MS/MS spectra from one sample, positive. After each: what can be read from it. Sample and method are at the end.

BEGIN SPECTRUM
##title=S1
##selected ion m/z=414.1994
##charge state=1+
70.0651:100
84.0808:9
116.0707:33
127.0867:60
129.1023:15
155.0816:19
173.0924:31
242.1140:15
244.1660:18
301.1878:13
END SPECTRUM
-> Tentative composition C17H28N5O7+. Confidence 0.58. Observed at 84 s.
Fragment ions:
  70.0651: C4H8N+
  84.0808: C5H10N+
  116.0707: C5H10NO2+
  127.0867: C6H11N2O+
  129.1023: C6H13N2O+
  155.0816: C7H11N2O2+
  173.0924: C7H13N2O3+
  242.1140: C10H16N3O4+
  244.1660: C11H22N3O3+
  301.1878: C13H25N4O4+

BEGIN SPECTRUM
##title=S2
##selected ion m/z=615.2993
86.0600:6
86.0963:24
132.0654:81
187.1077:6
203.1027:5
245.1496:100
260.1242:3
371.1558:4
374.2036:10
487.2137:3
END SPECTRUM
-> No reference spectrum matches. No confident formula. Low-mass fragments fit 132.0654 C5H10NO3+, 86.0963 C5H12N+, 86.0600 C4H8NO+. Observed at 84 s.

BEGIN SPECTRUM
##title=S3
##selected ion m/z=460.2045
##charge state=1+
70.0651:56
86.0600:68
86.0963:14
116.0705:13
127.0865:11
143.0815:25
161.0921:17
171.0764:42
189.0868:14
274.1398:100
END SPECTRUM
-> Tentative composition C18H30N5O9+. Confidence 0.54. Observed at 84 s.
Fragment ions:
  70.0651: C4H8N+
  86.0600: C4H8NO+
  86.0963: C5H12N+
  116.0705: C5H10NO2+
  127.0865: C6H11N2O+
  143.0815: C6H11N2O2+
  161.0921: C6H13N2O3+
  171.0764: C7H11N2O3+
  189.0868: C7H13N2O4+
  274.1398: C11H20N3O5+

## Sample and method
Organism: Burkholderia
Mass spectrometer: Orbitrap ID-X
Preparation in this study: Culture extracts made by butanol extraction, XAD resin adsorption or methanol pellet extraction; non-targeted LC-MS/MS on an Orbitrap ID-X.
Method: Orbitrap ID-X LC-MS/MS
Medium: 2S4G
Extract: methanol pellet extraction
Data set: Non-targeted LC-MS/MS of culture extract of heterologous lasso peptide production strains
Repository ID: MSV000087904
